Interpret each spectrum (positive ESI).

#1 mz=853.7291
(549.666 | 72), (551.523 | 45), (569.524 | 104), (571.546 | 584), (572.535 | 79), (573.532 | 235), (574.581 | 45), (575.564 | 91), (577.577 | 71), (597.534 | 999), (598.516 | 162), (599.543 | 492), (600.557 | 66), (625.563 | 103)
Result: The ion is C53H98NaO6+. This scan alone may not settle the call. RT 27.9 min.

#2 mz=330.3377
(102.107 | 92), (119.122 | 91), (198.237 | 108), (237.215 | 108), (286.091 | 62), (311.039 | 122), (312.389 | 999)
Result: Ion formula probably C20H44NO2+. Much of the strong signal is not assigned to this ion. RT 28.0 min.

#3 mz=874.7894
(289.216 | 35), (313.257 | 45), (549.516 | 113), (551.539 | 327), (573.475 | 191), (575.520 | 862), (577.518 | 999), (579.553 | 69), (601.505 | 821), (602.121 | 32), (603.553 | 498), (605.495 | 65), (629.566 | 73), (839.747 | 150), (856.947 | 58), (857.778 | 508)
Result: Ion formula probably C55H104NO6+. RT 28.0 min.

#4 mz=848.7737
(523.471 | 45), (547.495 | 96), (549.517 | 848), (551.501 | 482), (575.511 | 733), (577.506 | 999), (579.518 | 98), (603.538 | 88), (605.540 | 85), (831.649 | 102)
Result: The ion is C53H102NO6+. RT 28.0 min.

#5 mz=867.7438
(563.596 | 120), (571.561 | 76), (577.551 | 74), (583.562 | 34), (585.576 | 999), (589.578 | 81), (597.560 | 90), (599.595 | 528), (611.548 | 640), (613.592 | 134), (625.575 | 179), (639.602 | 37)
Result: The ion is C54H100NaO6+. This scan alone may not settle the call. RT 28.0 min.

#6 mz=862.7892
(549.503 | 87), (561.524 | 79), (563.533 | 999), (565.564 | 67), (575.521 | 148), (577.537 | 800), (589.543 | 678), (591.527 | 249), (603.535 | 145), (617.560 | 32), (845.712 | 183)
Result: Ion formula probably C54H104NO6+. RT 28.1 min.

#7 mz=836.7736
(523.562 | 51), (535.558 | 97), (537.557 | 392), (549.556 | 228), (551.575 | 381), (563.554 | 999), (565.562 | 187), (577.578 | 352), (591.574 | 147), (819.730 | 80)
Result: Ion formula probably C52H102NO6+. This scan alone may not settle the call. RT 28.1 min.

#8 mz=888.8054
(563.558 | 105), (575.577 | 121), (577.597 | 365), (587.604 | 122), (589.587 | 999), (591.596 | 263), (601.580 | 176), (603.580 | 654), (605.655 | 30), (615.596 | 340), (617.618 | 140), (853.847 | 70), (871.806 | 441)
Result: Ion formula probably C56H106NO6+. RT 28.1 min.

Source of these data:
Source: Homo sapiens
Mass spectrometer: LTQ Orbitrap Velos
Run details: strain: HEK293T; treatment: viral protein orf9c plasmid; time: 48 h; material: cells
Title: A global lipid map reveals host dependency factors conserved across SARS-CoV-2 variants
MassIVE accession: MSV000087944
